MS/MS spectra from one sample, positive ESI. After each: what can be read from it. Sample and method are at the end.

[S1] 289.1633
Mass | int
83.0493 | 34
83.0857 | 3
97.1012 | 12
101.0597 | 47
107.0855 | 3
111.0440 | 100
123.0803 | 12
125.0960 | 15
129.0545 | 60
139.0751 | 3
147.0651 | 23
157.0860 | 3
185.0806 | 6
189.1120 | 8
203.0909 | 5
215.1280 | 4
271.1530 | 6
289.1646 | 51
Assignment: Tentative composition C14H25O6+. This scan alone may not settle the call. Elutes at 180 s.
Fragment ions: m/z 83.0493 C5H7O+; m/z 97.1012 C7H13+ (C7H12O6 lost); m/z 101.0597 C5H9O2+ (C9H16O4 lost); m/z 111.0440 C6H7O2+ (C8H18O4 lost); m/z 123.0803 C8H11O+ (C6H14O5 lost); m/z 125.0960 C8H13O+ (C6H12O5 lost); m/z 129.0545 C6H9O3+ (C8H16O3 lost); m/z 147.0651 C6H11O4+ (C8H14O2 lost); m/z 185.0806 C9H13O4+ (C5H12O2 lost); m/z 189.1120 C9H17O4+ (C5H8O2 lost); m/z 203.0909 C9H15O5+ (C5H10O lost); m/z 215.1280 C11H19O4+ (C3H6O2 lost); m/z 271.1530 C14H23O5+ (H2O lost); m/z 289.1646 C14H25O6+ (precursor)

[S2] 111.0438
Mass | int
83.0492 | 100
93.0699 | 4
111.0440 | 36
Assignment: C6H7O2+; most likely C6H6O2 as [M+H]+. No structure assigned. Elutes at 188 s.
Possible structures for C6H6O2 [M+H]+ (probability): 5-Methylfurfural, Cc1ccc(C=O)o1, p=15%; 2-Furanacetaldehyde, O=CCc1ccco1, p=6%; Hydroquinone, Oc1ccc(O)cc1, p=5%; Resorcinol, Oc1cccc(O)c1, p=3%; 4-methylfuran-2-carbaldehyde, Cc1coc(C=O)c1, p=3%; none of these, p=68%
Fragment ions: m/z 83.0492 C5H7O+ (CO lost); m/z 111.0440 C6H7O2+ (precursor)

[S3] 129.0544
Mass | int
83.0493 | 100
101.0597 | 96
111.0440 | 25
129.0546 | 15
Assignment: C6H9O3+; most likely C6H8O3 as [M+H]+. No structure assigned. Elutes at 189 s.
Fragment ions: m/z 83.0493 C5H7O+ (CH2O2 lost); m/z 101.0597 C5H9O2+ (CO lost); m/z 111.0440 C6H7O2+ (H2O lost); m/z 129.0546 C6H9O3+ (precursor)

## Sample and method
Source given for the study: Homo sapiens
Acquired on: Q Exactive
Study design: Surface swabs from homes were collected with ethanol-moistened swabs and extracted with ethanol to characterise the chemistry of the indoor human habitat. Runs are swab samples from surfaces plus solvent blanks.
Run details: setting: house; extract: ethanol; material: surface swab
Project: Homechem LCMS data
